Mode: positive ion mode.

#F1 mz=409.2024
57.070	100	C4H9+
156.138	75	C9H18NO+
89.060	18
80.948	13
71.086	11	C5H11+
100.076	10	C5H10NO+
95.086	6	C7H11+
195.123	6
90.977	5
133.086	5
69.070	4	C5H9+
81.070	4	C6H9+
157.142	4
73.029	3
Best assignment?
Best ion formula, uncertain: C18H37N2O2S3+. A better scan would help confirm this. (p = 0.61). It comes off at 308 s.
Candidates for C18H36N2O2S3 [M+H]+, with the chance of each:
  S-(dibutylcarbamoyldisulfanyl) N,N-dibutylcarbamothioate, CCCCN(CCCC)C(=O)SSSC(=O)N(CCCC)CCCC (34%)
  none of these (66%)

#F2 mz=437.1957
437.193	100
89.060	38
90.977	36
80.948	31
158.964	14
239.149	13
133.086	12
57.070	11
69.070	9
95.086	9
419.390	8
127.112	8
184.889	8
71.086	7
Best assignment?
Fragments with one fitting formula: 133.086 C6H13O3+, 95.086 C7H11+, 89.060 C4H9O2+, 71.086 C5H11+, 69.070 C5H9+, 57.070 C4H9+. Possible markers: 133.086 (polyethylene glycol unit), 89.060 (polyethylene glycol unit). No formula scored well. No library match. It comes off at 309 s.

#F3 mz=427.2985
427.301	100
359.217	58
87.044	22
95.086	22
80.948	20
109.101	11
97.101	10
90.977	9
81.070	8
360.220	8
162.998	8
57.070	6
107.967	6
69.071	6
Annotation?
Fragments with one fitting formula: 109.101 C8H13+, 97.101 C7H13+, 95.086 C7H11+, 87.044 C4H7O2+, 81.070 C6H9+, 69.071 C5H9+, 57.070 C4H9+. No formula scored well. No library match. It comes off at 309 s.

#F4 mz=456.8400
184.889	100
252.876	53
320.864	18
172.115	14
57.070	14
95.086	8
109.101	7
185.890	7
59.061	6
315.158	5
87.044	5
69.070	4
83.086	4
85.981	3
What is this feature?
Likely inorganic or metal-containing ion. (p = 0.80). It comes off at 316 s.

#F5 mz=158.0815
73.029	100	C3H5O2+ (loss of C4H7NO)
158.081	70	C7H12NO3+ (precursor)
87.044	62	C4H7O2+ (loss of C3H5NO)
90.977	36
86.060	26	C4H8NO+ (loss of C3H4O2)
102.091	17	C5H12NO+ (loss of C2O2)
112.076	5	C6H10NO+ (loss of CH2O2)
97.065	4
57.070	4
74.032	3
88.048	3
128.951	3
55.935	3
What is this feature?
Best ion formula, uncertain: C7H12NO3+. (p = 0.81). It comes off at 273 s.

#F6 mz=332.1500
149.060	100	C9H9O2+
150.063	10
105.034	9	C7H5O+
87.044	8	C4H7O2+
91.054	4	C7H7+
128.954	3
What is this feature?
Tentatively Diethylene glycol dibenzoate, O=C(OCCOCCOC(=O)c1ccccc1)c1ccccc1 (C18H18O5, [M+NH4]+). (p = 0.69). It comes off at 317 s.
Candidates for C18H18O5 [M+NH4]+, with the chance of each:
  Diethylene glycol dibenzoate, O=C(OCCOCCOC(=O)c1ccccc1)c1ccccc1 (69%)
  none of these (31%)

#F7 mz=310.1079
310.107	100	C18H16NO4+ (precursor)
282.076	40	C16H12NO4+ (loss of C2H4)
81.070	28	C6H9+
83.049	27	C5H7O+
95.086	26
156.077	24
238.086	21	C15H12NO2+ (loss of C3H4O2)
69.070	20	C5H9+
57.070	20	C4H9+
83.086	19
90.977	18
97.101	17
59.050	16	C3H7O+
109.101	16
Identity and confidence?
Best ion formula, uncertain: C18H16NO4+. A better scan would help confirm this. (p = 0.75). It comes off at 294 s.

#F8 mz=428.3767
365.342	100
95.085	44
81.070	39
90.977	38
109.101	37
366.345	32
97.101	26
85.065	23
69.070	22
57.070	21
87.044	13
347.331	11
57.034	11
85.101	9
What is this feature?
Fragments with one fitting formula: 109.101 C8H13+, 97.101 C7H13+, 95.085 C7H11+, 87.044 C4H7O2+, 85.101 C6H13+, 81.070 C6H9+, 69.070 C5H9+, 57.070 C4H9+, 57.034 C3H5O+. No formula scored well. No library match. It comes off at 324 s.

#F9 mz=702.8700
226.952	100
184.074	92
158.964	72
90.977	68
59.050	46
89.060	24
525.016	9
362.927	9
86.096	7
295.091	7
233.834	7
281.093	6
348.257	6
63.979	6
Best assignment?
Fragments with one fitting formula: 89.060 C4H9O2+, 86.096 C5H12N+, 59.050 C3H7O+. Possible markers: 89.060 (polyethylene glycol unit). No formula scored well. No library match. It comes off at 316 s.

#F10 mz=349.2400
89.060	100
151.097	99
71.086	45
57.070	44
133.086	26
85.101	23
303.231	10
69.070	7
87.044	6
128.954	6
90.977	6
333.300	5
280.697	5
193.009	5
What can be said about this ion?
Formula candidates: C18H37O4S+ (score 0.89, explains 71%). If right, neutral C18H36O4S, [M+H]+. Assuming C18H37O4S+: peaks explained: 151.097 C6H15O4+, 87.044 C4H7O2+, 85.101 C6H13+, 71.086 C5H11+, 69.070 C5H9+, 57.070 C4H9+. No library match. It comes off at 284 s.

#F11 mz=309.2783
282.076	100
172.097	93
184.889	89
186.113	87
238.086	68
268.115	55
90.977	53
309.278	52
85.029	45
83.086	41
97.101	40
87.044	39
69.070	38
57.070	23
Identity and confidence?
Best ion formula, uncertain: C20H37O2+. It comes off at 318 s.

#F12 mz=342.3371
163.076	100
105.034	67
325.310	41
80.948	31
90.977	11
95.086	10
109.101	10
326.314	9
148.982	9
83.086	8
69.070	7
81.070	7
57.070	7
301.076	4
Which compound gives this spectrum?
The ion is C21H44NO2+. It comes off at 319 s.

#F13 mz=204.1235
87.044	100	C4H7O2+
113.964	56
149.023	36
144.102	29	C7H14NO2+ (loss of C2H4O2)
158.082	28	C7H12NO3+ (loss of C2H6O)
73.029	25	C3H5O2+
131.974	25
204.124	15	C9H18NO4+ (precursor)
162.907	14
86.060	11	C4H8NO+
154.990	10
162.998	8
90.977	8
130.086	4	C6H12NO2+ (loss of C3H6O2)
What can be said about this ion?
Best ion formula, uncertain: C9H18NO4+. (p = 0.82). It comes off at 321 s.

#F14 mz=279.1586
149.023	100	C8H5O3+
57.070	17	C4H9+
150.027	9
233.133	3
91.054	3
219.057	3
105.070	2
117.070	2
Identity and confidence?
Tentatively Dibutyl phthalate, CCCCOC(=O)c1ccccc1C(=O)OCCCC or a related isomer (C16H22O4, [M+H]+). (p = 0.55). It comes off at 259 s.
Candidates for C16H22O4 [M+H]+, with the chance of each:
  Dibutyl phthalate, CCCCOC(=O)c1ccccc1C(=O)OCCCC (55%)
  Diisobutyl phthalate, CC(C)COC(=O)c1ccccc1C(=O)OCC(C)C (11%)
  none of these (34%)

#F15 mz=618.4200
73.029	100	C3H5O2+
89.060	34	C4H9O2+
71.086	23	C5H11+
291.231	20	C19H31O2+
133.086	19	C6H13O3+
121.065	15	C8H9O+
247.207	14	C17H27O+
90.977	13
85.101	12	C6H13+
57.070	6	C4H9+
165.092	5	C10H13O2+
87.044	5	C4H7O2+
226.951	4
177.112	4
What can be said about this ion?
Best ion formula, uncertain: C32H60NO10+. (p = 0.63). It comes off at 284 s.
Candidates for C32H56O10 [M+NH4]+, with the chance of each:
  CCCCCCCCCc1ccc(OCCOCCOCCOCCOCCOCCOCCOCCOC=O)cc1 (in silico) (10%)
  CCCCCCCCCc1ccc(OCCOCCOCCOCCOCCOCCOCCOCCC(=O)O)cc1 (4%)
  none of these (86%)

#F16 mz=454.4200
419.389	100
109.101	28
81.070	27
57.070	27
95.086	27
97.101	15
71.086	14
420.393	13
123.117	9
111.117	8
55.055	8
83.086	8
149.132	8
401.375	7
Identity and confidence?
Fragments with one fitting formula: 149.132 C11H17+, 123.117 C9H15+, 111.117 C8H15+, 109.101 C8H13+, 97.101 C7H13+, 95.086 C7H11+, 83.086 C6H11+, 81.070 C6H9+, 71.086 C5H11+, 57.070 C4H9+, 55.055 C4H7+. No formula scored well. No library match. It comes off at 342 s.

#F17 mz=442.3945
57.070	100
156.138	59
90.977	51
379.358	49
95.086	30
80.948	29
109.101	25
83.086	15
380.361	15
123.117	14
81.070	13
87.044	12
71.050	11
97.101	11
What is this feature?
Fragments with one fitting formula: 123.117 C9H15+, 109.101 C8H13+, 97.101 C7H13+, 95.086 C7H11+, 87.044 C4H7O2+, 83.086 C6H11+, 81.070 C6H9+, 57.070 C4H9+. No formula scored well. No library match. It comes off at 325 s.

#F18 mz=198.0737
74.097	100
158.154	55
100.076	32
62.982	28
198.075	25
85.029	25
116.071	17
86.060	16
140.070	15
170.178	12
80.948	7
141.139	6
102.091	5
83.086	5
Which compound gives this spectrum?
Fragments with one fitting formula: 116.071 C5H10NO2+, 86.060 C4H8NO+, 85.029 C4H5O2+, 74.097 C4H12N+. No formula scored well. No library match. It comes off at 322 s.

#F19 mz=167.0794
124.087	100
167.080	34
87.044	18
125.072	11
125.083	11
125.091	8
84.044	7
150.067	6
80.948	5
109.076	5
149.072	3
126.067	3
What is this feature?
Fragments with one fitting formula: 125.072 C6H9N2O+, 87.044 C4H7O2+, 84.044 C4H6NO+. No formula scored well. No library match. It comes off at 328 s.

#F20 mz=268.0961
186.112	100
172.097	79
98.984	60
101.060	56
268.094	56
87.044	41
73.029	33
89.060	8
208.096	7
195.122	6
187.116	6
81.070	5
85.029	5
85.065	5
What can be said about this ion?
Fragments with one fitting formula: 89.060 C4H9O2+, 87.044 C4H7O2+, 85.065 C5H9O+, 85.029 C4H5O2+, 81.070 C6H9+, 73.029 C3H5O2+. No formula scored well. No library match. It comes off at 349 s.

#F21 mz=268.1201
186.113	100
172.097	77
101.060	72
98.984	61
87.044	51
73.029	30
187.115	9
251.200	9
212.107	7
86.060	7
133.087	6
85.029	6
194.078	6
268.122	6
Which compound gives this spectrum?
Fragments with one fitting formula: 133.087 C6H13O3+, 87.044 C4H7O2+, 86.060 C4H8NO+, 85.029 C4H5O2+, 73.029 C3H5O2+. Formula candidates: C10H22NO5S+ (score 0.21, explains 71%). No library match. It comes off at 348 s.

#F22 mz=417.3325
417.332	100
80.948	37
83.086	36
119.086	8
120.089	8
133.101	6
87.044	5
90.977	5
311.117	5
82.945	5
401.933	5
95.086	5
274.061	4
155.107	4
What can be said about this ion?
Best ion formula, uncertain: C25H46NaO3+. Another ion of the same compound would help confirm this. It comes off at 326 s.

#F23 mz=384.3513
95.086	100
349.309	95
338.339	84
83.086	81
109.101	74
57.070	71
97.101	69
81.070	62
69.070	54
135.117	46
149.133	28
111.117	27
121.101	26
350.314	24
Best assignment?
Fragments with one fitting formula: 149.133 C11H17+, 135.117 C10H15+, 121.101 C9H13+, 111.117 C8H15+, 109.101 C8H13+, 97.101 C7H13+, 95.086 C7H11+, 83.086 C6H11+, 81.070 C6H9+, 69.070 C5H9+, 57.070 C4H9+. No formula scored well. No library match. It comes off at 315 s.

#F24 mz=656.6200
89.060	100
282.278	99	C18H36NO+
60.045	82	C2H6NO+
133.086	45
264.268	38	C18H34N+
638.607	37	C40H80NO4+ (loss of H2O)
71.086	31	C5H11+
90.976	29
85.101	29	C6H13+
300.289	17	C18H38NO2+
59.050	14	C3H7O+
87.044	13	C4H7O2+
57.070	12	C4H9+
252.269	11	C17H34N+
Best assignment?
Likely the lipid Cer 40:0;O4 (C40H81NO5, [M+H]+). (p = 0.88). It comes off at 322 s.

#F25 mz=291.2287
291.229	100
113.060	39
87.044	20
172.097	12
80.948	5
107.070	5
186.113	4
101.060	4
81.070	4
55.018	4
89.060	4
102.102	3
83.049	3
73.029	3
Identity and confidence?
Fragments with one fitting formula: 107.070 C4H11O3+, 102.102 C4H12N3+, 89.060 C4H9O2+, 87.044 C4H7O2+, 81.070 C6H9+, 73.029 C3H5O2+, 55.018 C3H3O+. Formula candidates: C14H31N2O4+ (score 0.10, explains 64%). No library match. It comes off at 279 s.

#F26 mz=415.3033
415.304	100	C21H44NaO6+ (precursor)
119.086	37	C9H11+
83.086	21	C6H11+
90.977	13
55.055	5	C4H7+
82.945	4
73.029	4	C3H5O2+
220.936	4
80.948	3
122.008	3
117.904	3
68.946	3
97.085	3
53.053	3
Best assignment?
Tentatively 2-[2-[2-[2-(2-undecoxyethoxy)ethoxy]ethoxy]ethoxy]ethanol, CCCCCCCCCCCOCCOCCOCCOCCOCCO or a related isomer (C21H44O6, [M+Na]+). Likely class: Organooxygen compounds. Another ion of the same compound would help confirm this. (p = 0.60). It comes off at 263 s.

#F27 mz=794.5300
73.029	100	C3H5O2+
71.086	25	C5H11+
89.060	16	C4H9O2+
57.071	9	C4H9+
90.977	9
133.086	8	C6H13O3+
291.233	8	C19H31O2+
173.890	7
87.044	7	C4H7O2+
618.031	7
222.225	7
226.953	7
156.177	6
247.206	6	C17H27O+
Identity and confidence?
Ion C40H76NO14+, likely [M+NH4]+ of C40H72O14; structure open. (p = 0.79). It comes off at 279 s.
Candidates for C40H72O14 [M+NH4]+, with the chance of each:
  CCCCCCCCCc1ccc(OCCOCCOCCOCCOCCOCCOCCOCCOCCOCCOCCOCC(=O)OC)cc1 (12%)
  CCCCCCCCCc1ccc(OCCOCCOCCOCCOCCOCCOCCOCCOCCOCCOCCOCCC(=O)O)cc1 (10%)
  CCCCCCCCCc1ccc(OCCOCCOCCOCCOCCOCCOCCOCCOCCOCCOCCOCCOC=O)cc1 (in silico) (6%)
  none of these (72%)

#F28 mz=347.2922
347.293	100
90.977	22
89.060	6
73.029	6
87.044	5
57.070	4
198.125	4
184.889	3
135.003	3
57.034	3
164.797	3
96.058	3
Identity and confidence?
The ion is C21H40NaO2+. Another ion of the same compound would help confirm this. It comes off at 314 s.

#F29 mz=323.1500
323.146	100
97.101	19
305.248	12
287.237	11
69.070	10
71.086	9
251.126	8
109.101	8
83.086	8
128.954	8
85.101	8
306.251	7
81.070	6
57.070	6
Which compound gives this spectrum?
Fragments with one fitting formula: 109.101 C8H13+, 97.101 C7H13+, 85.101 C6H13+, 83.086 C6H11+, 81.070 C6H9+, 71.086 C5H11+, 69.070 C5H9+, 57.070 C4H9+. No formula scored well. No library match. It comes off at 269 s.

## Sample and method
Organism: Homo sapiens
Acquired on: Q Exactive
Run type: standard
Method: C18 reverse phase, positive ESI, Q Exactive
Extract: ethanol-water (9:1)
